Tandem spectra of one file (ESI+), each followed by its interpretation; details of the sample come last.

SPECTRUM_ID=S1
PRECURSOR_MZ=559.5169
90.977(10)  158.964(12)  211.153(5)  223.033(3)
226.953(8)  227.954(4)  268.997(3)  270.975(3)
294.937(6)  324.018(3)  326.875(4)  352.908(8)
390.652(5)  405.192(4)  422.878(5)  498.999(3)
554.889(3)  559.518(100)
Best ion formula, uncertain: C34H68N2NaO2+. Another ion of the same compound would help confirm this. RT 10.3 min.

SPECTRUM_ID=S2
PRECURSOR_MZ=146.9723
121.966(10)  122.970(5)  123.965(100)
Reads as inorganic or metal-containing ion. Confidence 0.80. RT 10.4 min.

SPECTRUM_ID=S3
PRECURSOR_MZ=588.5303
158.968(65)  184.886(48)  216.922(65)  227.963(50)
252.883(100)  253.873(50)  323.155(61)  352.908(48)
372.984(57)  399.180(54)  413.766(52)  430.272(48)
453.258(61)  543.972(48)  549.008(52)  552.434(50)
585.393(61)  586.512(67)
Best ion formula, uncertain: C38H70NO3+. This scan alone may not settle the call. RT 10.4 min.

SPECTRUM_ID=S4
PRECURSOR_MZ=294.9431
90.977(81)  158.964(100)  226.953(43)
Reads as inorganic or metal-containing ion. Confidence 0.80. RT 10.3 min.

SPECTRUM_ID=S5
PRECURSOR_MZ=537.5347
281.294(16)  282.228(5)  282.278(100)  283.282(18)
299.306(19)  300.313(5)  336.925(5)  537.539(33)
[M+H]+ of C34H68N2O2; a weak lead is N-[2-(hexadecanoylamino)ethyl]hexadecanamide, CCCCCCCCCCCCCCCC(=O)NCCNC(=O)CCCCCCCCCCCCCCC or something close to it. Likely class: Fatty Acyls. Confidence 0.65. RT 10.4 min.
Chance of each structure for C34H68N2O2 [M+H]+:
- N-[2-(hexadecanoylamino)ethyl]hexadecanamide, CCCCCCCCCCCCCCCC(=O)NCCNC(=O)CCCCCCCCCCCCCCC 0.65
- not listed 0.35
Annotated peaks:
- 537.539 = C34H69N2O2+ (precursor)
- 299.306 = C18H39N2O+
- 282.278 = C18H36NO+
- 281.294 = C18H37N2+

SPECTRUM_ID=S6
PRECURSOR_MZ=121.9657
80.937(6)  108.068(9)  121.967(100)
Reads as inorganic or metal-containing ion. This scan alone may not settle the call. Confidence 0.65. RT 10.4 min.

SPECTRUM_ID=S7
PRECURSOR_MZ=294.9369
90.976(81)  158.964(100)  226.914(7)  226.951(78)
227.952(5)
Reads as inorganic or metal-containing ion. Confidence 0.80. RT 10.3 min.

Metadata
Species: Homo sapiens
Instrument: impact
This injection: time: day 18; method: C18 reverse phase, ESI positive, Maxis Impact HD; clinical group: healthy; extract: ethanol-water (9:1); material: feces
Dataset: Malawi Legume Study
Keywords: Stool, metabolomics
MassIVE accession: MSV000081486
